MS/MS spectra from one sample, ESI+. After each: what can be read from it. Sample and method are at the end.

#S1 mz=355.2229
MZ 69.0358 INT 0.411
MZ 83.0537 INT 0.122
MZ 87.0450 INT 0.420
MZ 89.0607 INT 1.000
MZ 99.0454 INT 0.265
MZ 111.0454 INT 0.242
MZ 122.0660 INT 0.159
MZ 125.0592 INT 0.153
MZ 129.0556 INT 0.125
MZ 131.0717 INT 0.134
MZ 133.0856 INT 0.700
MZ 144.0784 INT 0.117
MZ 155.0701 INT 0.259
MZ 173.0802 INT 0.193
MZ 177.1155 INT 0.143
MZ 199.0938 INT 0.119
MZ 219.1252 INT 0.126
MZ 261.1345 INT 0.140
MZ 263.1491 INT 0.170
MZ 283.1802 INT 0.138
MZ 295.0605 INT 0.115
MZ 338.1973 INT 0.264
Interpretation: Best ion formula, uncertain: C16H36O6P+. This spectrum alone may not be enough to confirm it. Retention time: 153 s.
Fragment ions: 87.0450: C4H7O2+; 89.0607: C4H9O2+; 99.0454: C5H7O2+; 111.0454: C6H7O2+; 125.0592: C7H9O2+; 129.0556: C6H9O3+; 131.0717: C6H11O3+; 133.0856: C6H13O3+; 155.0701: C8H11O3+

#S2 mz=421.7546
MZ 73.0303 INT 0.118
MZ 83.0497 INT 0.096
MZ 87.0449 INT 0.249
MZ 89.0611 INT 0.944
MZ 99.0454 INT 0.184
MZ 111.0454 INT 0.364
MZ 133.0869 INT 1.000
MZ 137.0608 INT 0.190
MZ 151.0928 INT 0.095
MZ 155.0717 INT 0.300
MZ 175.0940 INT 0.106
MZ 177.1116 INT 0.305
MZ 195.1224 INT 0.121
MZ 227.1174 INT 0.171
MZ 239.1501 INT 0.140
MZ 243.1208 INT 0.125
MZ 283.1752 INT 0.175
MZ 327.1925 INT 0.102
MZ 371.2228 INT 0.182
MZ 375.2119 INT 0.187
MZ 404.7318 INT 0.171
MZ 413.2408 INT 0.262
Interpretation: Neutral losses: NH3 to 404.7318. Fragments with one fitting formula: 111.0454 C6H7O2+, 99.0454 C5H7O2+, 89.0611 C4H9O2+, 87.0449 C4H7O2+. Often a marker: 89.0611 (polyethylene glycol unit); isomers are possible. Retention time: 153 s.

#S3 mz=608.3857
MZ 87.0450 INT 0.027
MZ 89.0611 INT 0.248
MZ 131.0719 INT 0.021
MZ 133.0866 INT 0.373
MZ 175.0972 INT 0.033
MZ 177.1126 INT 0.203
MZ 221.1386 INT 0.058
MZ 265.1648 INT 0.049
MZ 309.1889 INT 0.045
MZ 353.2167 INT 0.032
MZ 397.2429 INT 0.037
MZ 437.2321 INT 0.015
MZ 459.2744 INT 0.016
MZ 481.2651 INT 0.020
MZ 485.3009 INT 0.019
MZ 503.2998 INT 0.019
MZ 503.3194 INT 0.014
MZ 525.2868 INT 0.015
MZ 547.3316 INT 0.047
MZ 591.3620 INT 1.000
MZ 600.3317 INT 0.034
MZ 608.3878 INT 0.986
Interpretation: [M+NH4]+ of C26H54O14, probably HO-PEG13-OH, OCCOCCOCCOCCOCCOCCOCCOCCOCCOCCOCCOCCOCCO. Class: Organooxygen compounds. Retention time: 153 s.
Fragment ions: 89.0611: C4H9O2+ (*CCOCCO); 133.0866: C6H13O3+ (*CCOCCOCCO); 177.1126: C8H17O4+ (*CCOCCOCCOCCO); 221.1386: C10H21O5+ (*CCOCCOCCOCCOCCO); 265.1648: C12H25O6+ (*CCOCCOCCOCCOCCOCCO); 309.1889: C21H25O2+; 547.3316: C24H51O13+ (*OCCOCCOCCOCCOCCOCCOCCOCCOCCOCCOCCOCCO); 591.3620: C26H55O14+ (loss of NH3); 608.3878: C26H58NO14+ precursor
Candidates for C26H54O14 [M+NH4]+, with the chance of each: 0.84 HO-PEG13-OH, OCCOCCOCCOCCOCCOCCOCCOCCOCCOCCOCCOCCOCCO; 0.16 something else

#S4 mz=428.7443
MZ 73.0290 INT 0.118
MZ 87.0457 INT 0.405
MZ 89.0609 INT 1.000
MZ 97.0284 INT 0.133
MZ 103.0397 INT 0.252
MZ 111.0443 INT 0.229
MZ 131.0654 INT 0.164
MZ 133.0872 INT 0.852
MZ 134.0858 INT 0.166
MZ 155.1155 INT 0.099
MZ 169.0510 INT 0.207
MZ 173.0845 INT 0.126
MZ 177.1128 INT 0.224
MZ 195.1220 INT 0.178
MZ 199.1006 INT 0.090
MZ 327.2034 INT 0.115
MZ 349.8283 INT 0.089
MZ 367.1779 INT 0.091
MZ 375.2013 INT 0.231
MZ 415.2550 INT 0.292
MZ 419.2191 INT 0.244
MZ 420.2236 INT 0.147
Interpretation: Fragments with one fitting formula: 103.0397 C4H7O3+, 89.0609 C4H9O2+, 87.0457 C4H7O2+, 73.0290 C3H5O2+. Often a marker: 89.0609 (polyethylene glycol unit); isomers are possible. Retention time: 154 s.

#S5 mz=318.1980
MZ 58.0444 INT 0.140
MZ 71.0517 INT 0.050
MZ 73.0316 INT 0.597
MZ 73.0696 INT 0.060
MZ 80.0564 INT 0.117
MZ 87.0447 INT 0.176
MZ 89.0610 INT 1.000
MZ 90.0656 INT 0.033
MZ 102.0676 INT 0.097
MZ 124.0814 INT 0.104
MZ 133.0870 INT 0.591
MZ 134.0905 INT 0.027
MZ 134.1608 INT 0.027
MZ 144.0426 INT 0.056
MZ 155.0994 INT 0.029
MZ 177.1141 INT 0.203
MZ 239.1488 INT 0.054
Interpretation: Fragments with one fitting formula: 89.0610 C4H9O2+, 87.0447 C4H7O2+. Often a marker: 89.0610 (polyethylene glycol unit); isomers are possible. Retention time: 156 s.

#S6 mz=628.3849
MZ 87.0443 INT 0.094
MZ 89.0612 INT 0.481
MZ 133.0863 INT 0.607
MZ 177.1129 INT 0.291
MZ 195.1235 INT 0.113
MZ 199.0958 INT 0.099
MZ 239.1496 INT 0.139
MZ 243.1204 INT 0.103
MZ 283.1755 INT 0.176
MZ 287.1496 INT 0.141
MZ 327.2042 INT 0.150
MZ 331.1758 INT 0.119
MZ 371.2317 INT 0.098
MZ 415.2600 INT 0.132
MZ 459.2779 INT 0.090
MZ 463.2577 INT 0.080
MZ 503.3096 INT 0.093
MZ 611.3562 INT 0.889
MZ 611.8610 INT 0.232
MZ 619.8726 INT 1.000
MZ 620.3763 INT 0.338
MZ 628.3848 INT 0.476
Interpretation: Fragments with one fitting formula: 89.0612 C4H9O2+, 87.0443 C4H7O2+. Often a marker: 89.0612 (polyethylene glycol unit); isomers are possible. Retention time: 157 s.

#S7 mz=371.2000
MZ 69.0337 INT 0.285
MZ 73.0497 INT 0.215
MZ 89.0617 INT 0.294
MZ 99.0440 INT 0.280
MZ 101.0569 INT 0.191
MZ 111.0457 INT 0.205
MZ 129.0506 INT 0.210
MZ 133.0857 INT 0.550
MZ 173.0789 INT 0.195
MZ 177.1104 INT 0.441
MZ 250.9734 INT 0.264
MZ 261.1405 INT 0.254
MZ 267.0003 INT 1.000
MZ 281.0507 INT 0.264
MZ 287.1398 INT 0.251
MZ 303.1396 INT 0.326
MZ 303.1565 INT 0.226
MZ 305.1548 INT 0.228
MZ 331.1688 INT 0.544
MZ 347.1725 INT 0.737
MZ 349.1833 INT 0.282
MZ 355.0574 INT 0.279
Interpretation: Neutral losses: C5H8 to 303.1396. Fragments with one fitting formula: 111.0457 C6H7O2+. Retention time: 158 s.

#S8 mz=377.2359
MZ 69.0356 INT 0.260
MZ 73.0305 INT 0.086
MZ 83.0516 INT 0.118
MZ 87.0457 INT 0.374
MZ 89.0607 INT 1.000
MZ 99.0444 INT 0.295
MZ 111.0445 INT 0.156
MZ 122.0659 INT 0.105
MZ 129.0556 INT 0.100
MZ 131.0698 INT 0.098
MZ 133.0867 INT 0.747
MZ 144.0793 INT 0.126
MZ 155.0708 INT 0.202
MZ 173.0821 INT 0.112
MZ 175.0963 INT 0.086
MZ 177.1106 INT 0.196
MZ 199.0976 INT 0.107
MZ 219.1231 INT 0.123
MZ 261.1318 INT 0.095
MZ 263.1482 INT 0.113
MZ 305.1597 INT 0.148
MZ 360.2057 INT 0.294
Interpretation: Best ion formula, uncertain: C22H33O5+. Retention time: 158 s.
Fragment ions: 87.0457: C4H7O2+; 99.0444: C5H7O2+; 111.0445: C6H7O2+; 129.0556: C6H9O3+; 131.0698: C6H11O3+; 155.0708: C8H11O3+; 173.0821: C8H13O4+; 175.0963: C8H15O4+; 199.0976: C10H15O4+; 219.1231: C10H19O5+

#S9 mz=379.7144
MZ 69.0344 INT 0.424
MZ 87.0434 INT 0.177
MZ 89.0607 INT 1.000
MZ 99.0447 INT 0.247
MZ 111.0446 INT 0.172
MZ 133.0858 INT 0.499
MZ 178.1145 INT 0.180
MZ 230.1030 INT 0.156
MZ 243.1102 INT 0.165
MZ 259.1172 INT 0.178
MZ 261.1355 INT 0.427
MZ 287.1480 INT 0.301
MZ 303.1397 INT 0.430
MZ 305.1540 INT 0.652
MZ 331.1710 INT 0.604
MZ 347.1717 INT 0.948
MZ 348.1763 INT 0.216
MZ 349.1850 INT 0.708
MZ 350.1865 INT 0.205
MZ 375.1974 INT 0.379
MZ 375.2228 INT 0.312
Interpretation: Fragments with one fitting formula: 89.0607 C4H9O2+, 87.0434 C4H7O2+. Often a marker: 89.0607 (polyethylene glycol unit); isomers are possible. Retention time: 158 s.

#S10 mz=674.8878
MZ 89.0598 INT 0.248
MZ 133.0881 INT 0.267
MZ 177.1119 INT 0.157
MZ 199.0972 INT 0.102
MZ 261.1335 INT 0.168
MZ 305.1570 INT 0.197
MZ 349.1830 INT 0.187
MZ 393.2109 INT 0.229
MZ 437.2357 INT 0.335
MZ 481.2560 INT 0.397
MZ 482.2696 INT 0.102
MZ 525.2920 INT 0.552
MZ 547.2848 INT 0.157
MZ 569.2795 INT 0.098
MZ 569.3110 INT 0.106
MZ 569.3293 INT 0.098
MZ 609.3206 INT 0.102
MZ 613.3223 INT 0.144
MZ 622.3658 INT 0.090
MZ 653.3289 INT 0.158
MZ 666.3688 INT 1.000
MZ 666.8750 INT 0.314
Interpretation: Fragments with one fitting formula: 89.0598 C4H9O2+. Often a marker: 89.0598 (polyethylene glycol unit); isomers are possible. Retention time: 159 s.

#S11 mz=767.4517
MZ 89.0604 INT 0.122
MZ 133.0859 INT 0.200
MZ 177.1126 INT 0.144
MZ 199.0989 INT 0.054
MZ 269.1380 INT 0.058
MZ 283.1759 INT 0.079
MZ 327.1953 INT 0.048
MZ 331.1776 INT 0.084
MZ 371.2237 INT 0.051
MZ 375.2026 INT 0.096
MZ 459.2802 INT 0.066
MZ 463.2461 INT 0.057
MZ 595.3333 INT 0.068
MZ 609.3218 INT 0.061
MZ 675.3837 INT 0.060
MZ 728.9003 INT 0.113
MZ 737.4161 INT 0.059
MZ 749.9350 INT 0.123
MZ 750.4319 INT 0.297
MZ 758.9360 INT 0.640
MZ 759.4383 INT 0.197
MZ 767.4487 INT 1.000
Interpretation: Neutral losses: NH3 to 750.4319. Fragments with one fitting formula: 89.0604 C4H9O2+. Often a marker: 89.0604 (polyethylene glycol unit); isomers are possible. Retention time: 159 s.

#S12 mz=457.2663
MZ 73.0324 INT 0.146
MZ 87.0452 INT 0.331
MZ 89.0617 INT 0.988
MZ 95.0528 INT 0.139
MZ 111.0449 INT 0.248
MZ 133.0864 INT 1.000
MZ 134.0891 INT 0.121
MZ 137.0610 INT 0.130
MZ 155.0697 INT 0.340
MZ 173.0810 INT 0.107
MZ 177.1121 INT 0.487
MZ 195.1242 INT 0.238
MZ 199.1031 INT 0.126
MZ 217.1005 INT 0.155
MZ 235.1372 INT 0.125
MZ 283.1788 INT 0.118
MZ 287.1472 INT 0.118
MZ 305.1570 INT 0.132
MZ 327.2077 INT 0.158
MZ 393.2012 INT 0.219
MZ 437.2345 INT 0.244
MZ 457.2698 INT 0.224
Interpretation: Best ion formula, uncertain: C20H41O11+. This spectrum alone may not be enough to confirm it. Retention time: 160 s.
Fragment ions: 87.0452: C4H7O2+; 111.0449: C6H7O2+; 133.0864: C6H13O3+; 137.0610: C8H9O2+; 155.0697: C8H11O3+; 173.0810: C8H13O4+; 177.1121: C8H17O4+; 195.1242: C8H19O5+; 217.1005: C17H13+; 283.1788: C12H27O7+
Candidates for C20H40O11 [M+H]+, with the chance of each: 0.14 COCCOCCOCCOCCOCCOCCOCCOCCOCCC(=O)O; 0.06 COCCOCCOCCOCCOCCOCCOCCOCCOCC(=O)OC; 0.80 something else

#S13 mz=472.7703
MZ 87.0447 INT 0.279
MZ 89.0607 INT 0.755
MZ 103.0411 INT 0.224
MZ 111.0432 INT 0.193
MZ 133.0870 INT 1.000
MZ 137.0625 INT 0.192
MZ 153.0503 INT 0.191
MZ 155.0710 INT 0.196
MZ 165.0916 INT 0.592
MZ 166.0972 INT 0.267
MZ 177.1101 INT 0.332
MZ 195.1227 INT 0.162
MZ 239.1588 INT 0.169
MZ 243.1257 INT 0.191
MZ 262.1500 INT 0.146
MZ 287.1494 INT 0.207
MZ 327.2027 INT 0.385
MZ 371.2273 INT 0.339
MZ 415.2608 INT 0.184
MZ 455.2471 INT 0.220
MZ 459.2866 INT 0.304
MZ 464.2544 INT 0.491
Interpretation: Fragments with one fitting formula: 89.0607 C4H9O2+, 87.0447 C4H7O2+. Often a marker: 89.0607 (polyethylene glycol unit); isomers are possible. Retention time: 160 s.

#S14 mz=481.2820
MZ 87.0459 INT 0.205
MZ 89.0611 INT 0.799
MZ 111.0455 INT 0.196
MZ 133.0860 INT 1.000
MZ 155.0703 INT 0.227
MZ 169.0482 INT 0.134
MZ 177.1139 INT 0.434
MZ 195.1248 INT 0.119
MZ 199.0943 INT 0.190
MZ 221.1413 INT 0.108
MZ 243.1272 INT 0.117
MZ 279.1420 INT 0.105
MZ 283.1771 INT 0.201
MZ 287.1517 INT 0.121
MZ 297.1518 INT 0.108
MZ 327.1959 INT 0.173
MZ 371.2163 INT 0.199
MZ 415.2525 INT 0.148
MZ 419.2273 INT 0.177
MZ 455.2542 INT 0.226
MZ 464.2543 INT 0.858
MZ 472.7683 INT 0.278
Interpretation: Fragments with one fitting formula: 111.0455 C6H7O2+, 89.0611 C4H9O2+. Often a marker: 89.0611 (polyethylene glycol unit); isomers are possible. Retention time: 161 s.

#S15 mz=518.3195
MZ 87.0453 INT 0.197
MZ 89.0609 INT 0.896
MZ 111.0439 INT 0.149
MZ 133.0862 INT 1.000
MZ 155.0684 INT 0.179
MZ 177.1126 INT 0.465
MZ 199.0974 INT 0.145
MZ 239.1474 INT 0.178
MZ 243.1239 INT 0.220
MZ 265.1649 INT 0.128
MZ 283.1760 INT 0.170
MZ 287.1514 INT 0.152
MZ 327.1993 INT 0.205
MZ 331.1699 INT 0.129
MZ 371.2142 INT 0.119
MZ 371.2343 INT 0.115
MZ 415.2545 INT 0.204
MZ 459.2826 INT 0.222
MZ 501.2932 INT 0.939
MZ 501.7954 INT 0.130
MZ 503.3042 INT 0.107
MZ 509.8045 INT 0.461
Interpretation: Neutral losses: NH3 to 501.2932. Fragments with one fitting formula: 89.0609 C4H9O2+, 87.0453 C4H7O2+. Often a marker: 89.0609 (polyethylene glycol unit); isomers are possible. Retention time: 161 s.

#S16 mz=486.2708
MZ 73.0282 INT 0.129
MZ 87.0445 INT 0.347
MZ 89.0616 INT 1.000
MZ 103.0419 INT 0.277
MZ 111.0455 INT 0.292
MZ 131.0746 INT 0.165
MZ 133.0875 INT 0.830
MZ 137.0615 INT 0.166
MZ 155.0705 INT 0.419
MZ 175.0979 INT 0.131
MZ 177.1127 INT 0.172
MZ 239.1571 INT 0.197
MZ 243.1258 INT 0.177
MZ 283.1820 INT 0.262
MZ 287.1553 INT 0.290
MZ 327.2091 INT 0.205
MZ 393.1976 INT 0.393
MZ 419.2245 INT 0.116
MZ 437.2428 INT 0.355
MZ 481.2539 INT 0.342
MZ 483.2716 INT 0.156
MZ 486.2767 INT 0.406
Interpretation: Fragments with one fitting formula: 111.0455 C6H7O2+, 87.0445 C4H7O2+, 73.0282 C3H5O2+. Retention time: 163 s.

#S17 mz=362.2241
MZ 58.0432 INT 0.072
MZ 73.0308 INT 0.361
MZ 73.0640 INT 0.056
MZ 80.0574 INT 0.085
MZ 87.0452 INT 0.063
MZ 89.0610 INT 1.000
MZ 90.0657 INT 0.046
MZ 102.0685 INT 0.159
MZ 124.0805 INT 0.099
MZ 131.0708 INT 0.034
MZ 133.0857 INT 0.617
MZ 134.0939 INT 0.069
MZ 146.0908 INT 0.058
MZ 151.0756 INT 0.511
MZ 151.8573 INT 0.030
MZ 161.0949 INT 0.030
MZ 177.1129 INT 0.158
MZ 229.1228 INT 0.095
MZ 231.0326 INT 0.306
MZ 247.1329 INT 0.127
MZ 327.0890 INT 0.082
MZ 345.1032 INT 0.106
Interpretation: Fragments with one fitting formula: 89.0610 C4H9O2+, 87.0452 C4H7O2+. Often a marker: 89.0610 (polyethylene glycol unit); isomers are possible. Retention time: 164 s.

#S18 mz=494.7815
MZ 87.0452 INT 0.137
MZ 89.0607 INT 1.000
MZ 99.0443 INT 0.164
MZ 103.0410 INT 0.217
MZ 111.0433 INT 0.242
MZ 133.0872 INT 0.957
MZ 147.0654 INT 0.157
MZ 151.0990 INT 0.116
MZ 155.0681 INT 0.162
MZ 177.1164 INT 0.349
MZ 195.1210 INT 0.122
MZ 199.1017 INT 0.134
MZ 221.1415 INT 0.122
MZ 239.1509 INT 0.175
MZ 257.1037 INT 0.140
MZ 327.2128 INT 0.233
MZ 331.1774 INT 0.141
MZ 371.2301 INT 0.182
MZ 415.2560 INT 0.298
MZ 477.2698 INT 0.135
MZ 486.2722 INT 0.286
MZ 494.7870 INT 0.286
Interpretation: Fragments with one fitting formula: 89.0607 C4H9O2+, 87.0452 C4H7O2+. Often a marker: 89.0607 (polyethylene glycol unit); isomers are possible. Retention time: 166 s.

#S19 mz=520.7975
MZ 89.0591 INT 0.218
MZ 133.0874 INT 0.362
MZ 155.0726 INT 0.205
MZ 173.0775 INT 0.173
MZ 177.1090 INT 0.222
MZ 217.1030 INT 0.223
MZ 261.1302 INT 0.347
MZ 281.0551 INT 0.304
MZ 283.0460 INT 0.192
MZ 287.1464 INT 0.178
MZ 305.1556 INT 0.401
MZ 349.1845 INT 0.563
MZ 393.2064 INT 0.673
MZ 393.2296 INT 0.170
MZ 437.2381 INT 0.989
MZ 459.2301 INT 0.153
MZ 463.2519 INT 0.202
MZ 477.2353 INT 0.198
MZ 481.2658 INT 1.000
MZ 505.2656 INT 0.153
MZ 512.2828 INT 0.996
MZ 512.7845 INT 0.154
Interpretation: Fragments with one fitting formula: 89.0591 C4H9O2+. Often a marker: 89.0591 (polyethylene glycol unit); isomers are possible. Retention time: 167 s.

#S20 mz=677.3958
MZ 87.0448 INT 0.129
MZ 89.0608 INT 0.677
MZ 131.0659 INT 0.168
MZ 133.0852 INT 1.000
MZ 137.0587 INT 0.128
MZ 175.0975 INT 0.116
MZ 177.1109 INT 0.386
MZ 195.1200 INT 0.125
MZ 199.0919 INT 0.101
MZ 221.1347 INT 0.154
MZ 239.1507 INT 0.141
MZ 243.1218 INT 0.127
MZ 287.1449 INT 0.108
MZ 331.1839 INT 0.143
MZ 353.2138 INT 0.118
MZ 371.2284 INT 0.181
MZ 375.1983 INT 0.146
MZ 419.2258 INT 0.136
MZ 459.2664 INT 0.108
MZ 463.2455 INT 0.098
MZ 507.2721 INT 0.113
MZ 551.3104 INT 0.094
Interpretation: Fragments with one fitting formula: 89.0608 C4H9O2+, 87.0448 C4H7O2+. Often a marker: 89.0608 (polyethylene glycol unit); isomers are possible. Retention time: 167 s.

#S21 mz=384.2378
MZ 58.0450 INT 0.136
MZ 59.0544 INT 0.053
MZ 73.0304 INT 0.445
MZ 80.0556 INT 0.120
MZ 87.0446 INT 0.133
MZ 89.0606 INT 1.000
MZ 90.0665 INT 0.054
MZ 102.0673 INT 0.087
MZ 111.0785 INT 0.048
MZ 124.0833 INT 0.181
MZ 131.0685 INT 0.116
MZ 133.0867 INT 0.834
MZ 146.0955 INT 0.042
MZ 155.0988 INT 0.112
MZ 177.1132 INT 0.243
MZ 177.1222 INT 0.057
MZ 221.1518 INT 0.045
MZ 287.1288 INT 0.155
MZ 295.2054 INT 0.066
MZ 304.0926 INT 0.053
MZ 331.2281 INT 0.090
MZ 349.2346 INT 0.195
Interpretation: Fragments with one fitting formula: 89.0606 C4H9O2+, 87.0446 C4H7O2+. Often a marker: 89.0606 (polyethylene glycol unit); isomers are possible. Retention time: 167 s.

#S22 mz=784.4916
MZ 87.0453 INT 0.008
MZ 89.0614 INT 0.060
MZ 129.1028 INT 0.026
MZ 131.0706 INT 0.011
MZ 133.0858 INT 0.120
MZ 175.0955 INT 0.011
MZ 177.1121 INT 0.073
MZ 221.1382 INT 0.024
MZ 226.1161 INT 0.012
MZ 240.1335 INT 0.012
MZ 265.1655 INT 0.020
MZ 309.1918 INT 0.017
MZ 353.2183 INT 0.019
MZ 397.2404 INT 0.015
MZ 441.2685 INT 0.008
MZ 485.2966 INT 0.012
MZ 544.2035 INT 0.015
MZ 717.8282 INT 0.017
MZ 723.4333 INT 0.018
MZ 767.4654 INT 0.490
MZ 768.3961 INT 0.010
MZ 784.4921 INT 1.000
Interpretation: Likely formula C34H70O18 ([M+NH4]+, ion C34H74NO18+). Retention time: 168 s.
Fragment ions: 89.0614: C4H9O2+; 133.0858: C6H13O3+; 177.1121: C8H17O4+; 221.1382: C10H21O5+; 265.1655: C12H25O6+; 767.4654: C34H71O18+ (loss of NH3); 784.4921: C34H74NO18+ precursor
Candidates for C34H70O18 [M+NH4]+, with the chance of each: 0.30 HO-PEG17-OH, OCCOCCOCCOCCOCCOCCOCCOCCOCCOCCOCCOCCOCCOCCOCCOCCOCCO; 0.70 something else

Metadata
Sample origin: Homo sapiens
MS platform: Q-Tof Premier
Study design: Serum metabolomics of human samples analysed by LC-MS on a Q-Tof Premier.
This injection: material: serum; method: Q-Tof Premier
Study: serum metabolomics
Tags: serum, metabolomics
